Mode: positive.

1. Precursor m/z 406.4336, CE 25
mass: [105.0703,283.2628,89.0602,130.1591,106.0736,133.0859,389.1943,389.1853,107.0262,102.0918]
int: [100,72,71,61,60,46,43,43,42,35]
Small ions: 105.0703 C8H9+, 102.0918 C5H12NO+, 89.0602 C4H9O2+. Commonly read as 89.0602 (polyethylene glycol unit), though other structures fit.

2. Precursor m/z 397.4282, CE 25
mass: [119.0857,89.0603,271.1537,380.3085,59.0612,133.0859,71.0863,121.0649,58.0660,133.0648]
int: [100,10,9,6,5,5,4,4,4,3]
Small ions: 89.0603 C4H9O2+, 59.0612 C2H7N2+.

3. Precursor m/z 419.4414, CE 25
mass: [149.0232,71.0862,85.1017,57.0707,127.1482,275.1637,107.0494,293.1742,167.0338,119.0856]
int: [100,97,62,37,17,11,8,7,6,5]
Small ions: 107.0494 C7H7O+, 85.1017 C6H13+, 71.0862 C5H11+, 57.0707 C4H9+.

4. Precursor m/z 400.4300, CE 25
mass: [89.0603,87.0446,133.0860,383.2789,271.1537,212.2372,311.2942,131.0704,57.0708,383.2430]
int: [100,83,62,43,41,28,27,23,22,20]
Small ions: 89.0603 C4H9O2+, 87.0446 C4H7O2+, 57.0708 C4H9+. Commonly read as 89.0603 (polyethylene glycol unit), though other structures fit.

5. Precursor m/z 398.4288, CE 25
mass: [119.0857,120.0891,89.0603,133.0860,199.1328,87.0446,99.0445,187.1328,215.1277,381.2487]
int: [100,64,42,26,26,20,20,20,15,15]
Small ions: 99.0445 C5H7O2+, 89.0603 C4H9O2+, 87.0446 C4H7O2+. Commonly read as 89.0603 (polyethylene glycol unit), though other structures fit.

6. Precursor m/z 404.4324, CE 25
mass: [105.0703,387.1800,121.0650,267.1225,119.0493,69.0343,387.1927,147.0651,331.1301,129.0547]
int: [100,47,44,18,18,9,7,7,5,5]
Small ions: 105.0703 C8H9+, 69.0343 C4H5O+.

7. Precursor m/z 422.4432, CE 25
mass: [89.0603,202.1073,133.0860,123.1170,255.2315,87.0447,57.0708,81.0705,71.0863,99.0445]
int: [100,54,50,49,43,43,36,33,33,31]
Small ions: 99.0445 C5H7O2+, 89.0603 C4H9O2+, 87.0447 C4H7O2+, 81.0705 C6H9+, 71.0863 C5H11+. Commonly read as 89.0603 (polyethylene glycol unit), though other structures fit.

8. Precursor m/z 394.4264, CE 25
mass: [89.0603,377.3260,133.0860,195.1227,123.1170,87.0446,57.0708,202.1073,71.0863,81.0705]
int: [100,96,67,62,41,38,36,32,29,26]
Small ions: 89.0603 C4H9O2+, 87.0446 C4H7O2+, 81.0705 C6H9+, 71.0863 C5H11+. Commonly read as 89.0603 (polyethylene glycol unit), though other structures fit.

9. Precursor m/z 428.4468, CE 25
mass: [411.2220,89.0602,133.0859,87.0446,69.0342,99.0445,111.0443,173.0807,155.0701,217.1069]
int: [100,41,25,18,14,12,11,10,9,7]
Small ions: 99.0445 C5H7O2+, 89.0602 C4H9O2+, 87.0446 C4H7O2+, 69.0342 C4H5O+. Commonly read as 89.0602 (polyethylene glycol unit), though other structures fit.

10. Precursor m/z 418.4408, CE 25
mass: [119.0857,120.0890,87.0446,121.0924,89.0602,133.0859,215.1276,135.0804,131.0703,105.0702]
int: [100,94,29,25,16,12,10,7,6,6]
Small ions: 105.0702 C8H9+, 89.0602 C4H9O2+, 87.0446 C4H7O2+. Commonly read as 89.0602 (polyethylene glycol unit), though other structures fit.

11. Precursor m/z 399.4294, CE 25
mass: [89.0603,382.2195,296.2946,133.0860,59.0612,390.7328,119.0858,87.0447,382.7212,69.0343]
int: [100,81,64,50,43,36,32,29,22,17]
Small ions: 89.0603 C4H9O2+, 87.0447 C4H7O2+, 69.0343 C4H5O+, 59.0612 C2H7N2+. Commonly read as 89.0603 (polyethylene glycol unit), though other structures fit.

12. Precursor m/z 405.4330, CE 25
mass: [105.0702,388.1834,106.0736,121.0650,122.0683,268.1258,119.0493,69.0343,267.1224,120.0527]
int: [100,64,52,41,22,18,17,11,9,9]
Small ions: 105.0702 C8H9+, 69.0343 C4H5O+.

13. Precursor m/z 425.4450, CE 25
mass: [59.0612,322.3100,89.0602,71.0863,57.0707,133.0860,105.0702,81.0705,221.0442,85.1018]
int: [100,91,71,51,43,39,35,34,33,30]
Small ions: 105.0702 C8H9+, 89.0602 C4H9O2+, 85.1018 C6H13+, 81.0705 C6H9+, 71.0863 C5H11+, 59.0612 C2H7N2+, 57.0707 C4H9+. Commonly read as 89.0602 (polyethylene glycol unit), though other structures fit.

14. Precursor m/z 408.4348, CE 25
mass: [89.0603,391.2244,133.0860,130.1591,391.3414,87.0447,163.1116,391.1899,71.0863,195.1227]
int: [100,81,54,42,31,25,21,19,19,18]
Small ions: 89.0603 C4H9O2+, 87.0447 C4H7O2+, 71.0863 C5H11+. Commonly read as 89.0603 (polyethylene glycol unit), though other structures fit.

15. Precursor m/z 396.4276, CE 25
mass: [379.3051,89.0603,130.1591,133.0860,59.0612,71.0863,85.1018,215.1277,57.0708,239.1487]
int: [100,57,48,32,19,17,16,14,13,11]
Small ions: 89.0603 C4H9O2+, 85.1018 C6H13+, 71.0863 C5H11+, 59.0612 C2H7N2+. Commonly read as 89.0603 (polyethylene glycol unit), though other structures fit.

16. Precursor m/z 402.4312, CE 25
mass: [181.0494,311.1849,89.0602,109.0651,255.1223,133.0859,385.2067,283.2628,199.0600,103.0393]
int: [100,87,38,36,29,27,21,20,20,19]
Small ions: 109.0651 C7H9O+, 103.0393 C4H7O3+, 89.0602 C4H9O2+. Commonly read as 89.0602 (polyethylene glycol unit), though other structures fit.

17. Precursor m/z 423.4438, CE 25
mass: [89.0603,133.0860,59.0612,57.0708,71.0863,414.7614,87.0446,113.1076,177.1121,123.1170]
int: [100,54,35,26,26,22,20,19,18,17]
Small ions: 89.0603 C4H9O2+, 87.0446 C4H7O2+, 71.0863 C5H11+, 59.0612 C2H7N2+. Commonly read as 89.0603 (polyethylene glycol unit), though other structures fit.

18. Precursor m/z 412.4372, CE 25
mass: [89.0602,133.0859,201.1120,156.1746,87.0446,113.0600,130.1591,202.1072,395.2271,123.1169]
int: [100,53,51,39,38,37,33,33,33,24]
Small ions: 89.0602 C4H9O2+, 87.0446 C4H7O2+. Commonly read as 89.0602 (polyethylene glycol unit), though other structures fit.

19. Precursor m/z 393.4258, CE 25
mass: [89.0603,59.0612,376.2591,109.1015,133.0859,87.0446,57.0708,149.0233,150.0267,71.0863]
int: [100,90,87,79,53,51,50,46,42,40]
Small ions: 109.1015 C8H13+, 89.0603 C4H9O2+, 87.0446 C4H7O2+, 71.0863 C5H11+, 59.0612 C2H7N2+, 57.0708 C4H9+. Commonly read as 89.0603 (polyethylene glycol unit), though other structures fit.

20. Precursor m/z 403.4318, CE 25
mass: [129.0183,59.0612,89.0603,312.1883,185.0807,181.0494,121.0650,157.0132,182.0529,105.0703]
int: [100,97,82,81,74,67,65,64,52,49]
Small ions: 105.0703 C8H9+, 89.0603 C4H9O2+, 59.0612 C2H7N2+. Commonly read as 89.0603 (polyethylene glycol unit), though other structures fit.

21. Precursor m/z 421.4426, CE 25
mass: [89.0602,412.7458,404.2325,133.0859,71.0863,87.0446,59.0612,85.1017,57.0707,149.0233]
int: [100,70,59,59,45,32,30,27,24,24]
Small ions: 89.0602 C4H9O2+, 87.0446 C4H7O2+, 85.1017 C6H13+, 71.0863 C5H11+, 59.0612 C2H7N2+, 57.0707 C4H9+. Commonly read as 89.0602 (polyethylene glycol unit), though other structures fit.

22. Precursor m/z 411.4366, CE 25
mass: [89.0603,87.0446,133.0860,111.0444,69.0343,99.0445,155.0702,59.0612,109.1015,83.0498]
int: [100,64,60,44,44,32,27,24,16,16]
Small ions: 111.0444 C6H7O2+, 109.1015 C8H13+, 99.0445 C5H7O2+, 89.0603 C4H9O2+, 87.0446 C4H7O2+, 83.0498 C5H7O+, 69.0343 C4H5O+, 59.0612 C2H7N2+. Commonly read as 89.0603 (polyethylene glycol unit), though other structures fit.

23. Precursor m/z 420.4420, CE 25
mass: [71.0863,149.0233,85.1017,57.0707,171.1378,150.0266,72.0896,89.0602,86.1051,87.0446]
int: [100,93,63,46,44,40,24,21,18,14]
Small ions: 89.0602 C4H9O2+, 87.0446 C4H7O2+, 85.1017 C6H13+, 71.0863 C5H11+, 57.0707 C4H9+. Commonly read as 89.0602 (polyethylene glycol unit), though other structures fit.

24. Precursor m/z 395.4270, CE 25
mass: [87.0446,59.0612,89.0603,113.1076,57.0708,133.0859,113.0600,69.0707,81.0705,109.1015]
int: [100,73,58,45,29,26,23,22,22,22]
Small ions: 109.1015 C8H13+, 89.0603 C4H9O2+, 87.0446 C4H7O2+, 81.0705 C6H9+, 69.0707 C5H9+, 59.0612 C2H7N2+. Commonly read as 89.0603 (polyethylene glycol unit), though other structures fit.

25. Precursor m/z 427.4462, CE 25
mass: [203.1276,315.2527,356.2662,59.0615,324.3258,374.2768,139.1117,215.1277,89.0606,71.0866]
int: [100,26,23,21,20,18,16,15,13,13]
Small ions: 89.0606 C4H9O2+.

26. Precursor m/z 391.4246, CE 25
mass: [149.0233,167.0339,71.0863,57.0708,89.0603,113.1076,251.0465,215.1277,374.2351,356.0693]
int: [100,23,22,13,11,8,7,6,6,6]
Small ions: 89.0603 C4H9O2+, 71.0863 C5H11+, 57.0708 C4H9+.

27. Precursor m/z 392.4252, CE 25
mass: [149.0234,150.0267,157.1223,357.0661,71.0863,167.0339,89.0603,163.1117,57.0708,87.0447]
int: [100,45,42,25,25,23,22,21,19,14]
Small ions: 89.0603 C4H9O2+, 87.0447 C4H7O2+, 71.0863 C5H11+. Commonly read as 89.0603 (polyethylene glycol unit), though other structures fit.

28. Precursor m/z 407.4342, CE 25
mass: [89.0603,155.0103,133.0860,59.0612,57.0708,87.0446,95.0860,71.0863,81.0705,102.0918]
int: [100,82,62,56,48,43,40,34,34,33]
Small ions: 102.0918 C5H12NO+, 95.0860 C7H11+, 89.0603 C4H9O2+, 87.0446 C4H7O2+, 81.0705 C6H9+, 71.0863 C5H11+, 59.0612 C2H7N2+. Commonly read as 89.0603 (polyethylene glycol unit), though other structures fit.

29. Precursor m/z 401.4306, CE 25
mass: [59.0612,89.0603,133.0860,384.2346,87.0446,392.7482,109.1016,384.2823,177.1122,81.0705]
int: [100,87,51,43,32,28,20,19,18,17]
Small ions: 109.1016 C8H13+, 89.0603 C4H9O2+, 87.0446 C4H7O2+, 81.0705 C6H9+, 59.0612 C2H7N2+. Commonly read as 89.0603 (polyethylene glycol unit), though other structures fit.

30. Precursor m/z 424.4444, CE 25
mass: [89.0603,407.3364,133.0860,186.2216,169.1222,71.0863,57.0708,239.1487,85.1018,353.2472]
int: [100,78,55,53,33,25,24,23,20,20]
Small ions: 89.0603 C4H9O2+, 85.1018 C6H13+, 71.0863 C5H11+. Commonly read as 89.0603 (polyethylene glycol unit), though other structures fit.

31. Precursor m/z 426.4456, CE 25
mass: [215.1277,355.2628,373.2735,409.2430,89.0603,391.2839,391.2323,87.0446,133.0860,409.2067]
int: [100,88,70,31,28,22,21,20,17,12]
Small ions: 89.0603 C4H9O2+, 87.0446 C4H7O2+. Commonly read as 89.0603 (polyethylene glycol unit), though other structures fit.

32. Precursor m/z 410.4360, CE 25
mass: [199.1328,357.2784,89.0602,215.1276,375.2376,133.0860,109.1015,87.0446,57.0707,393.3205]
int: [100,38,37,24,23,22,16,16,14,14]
Small ions: 109.1015 C8H13+, 89.0602 C4H9O2+, 87.0446 C4H7O2+, 57.0707 C4H9+. Commonly read as 89.0602 (polyethylene glycol unit), though other structures fit.

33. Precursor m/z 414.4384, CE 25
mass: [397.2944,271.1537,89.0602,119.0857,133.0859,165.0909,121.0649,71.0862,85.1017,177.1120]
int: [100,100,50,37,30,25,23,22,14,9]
Small ions: 89.0602 C4H9O2+, 85.1017 C6H13+, 71.0862 C5H11+. Commonly read as 89.0602 (polyethylene glycol unit), though other structures fit.

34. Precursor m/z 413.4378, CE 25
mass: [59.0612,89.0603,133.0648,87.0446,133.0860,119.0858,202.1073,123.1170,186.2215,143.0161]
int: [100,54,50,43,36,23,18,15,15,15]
Small ions: 89.0603 C4H9O2+, 87.0446 C4H7O2+, 59.0612 C2H7N2+. Commonly read as 89.0603 (polyethylene glycol unit), though other structures fit.

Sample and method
Organism: Mus musculus
MS platform: Thermo Q Exactive Plus Orbitrap
Study design: Mice were orally gavaged weekly for 12 weeks with 50 nm nanoplastic or 500 nm microplastic polystyrene particles, or PBS as control. Liver lipidomics was used to assess changes in hepatic lipid metabolism after particle ingestion.
Sample: material: liver; treatment: vehicle (PBS); time: 12 weeks; chromatography: None (Direct infusion); sample source: Liver
Project: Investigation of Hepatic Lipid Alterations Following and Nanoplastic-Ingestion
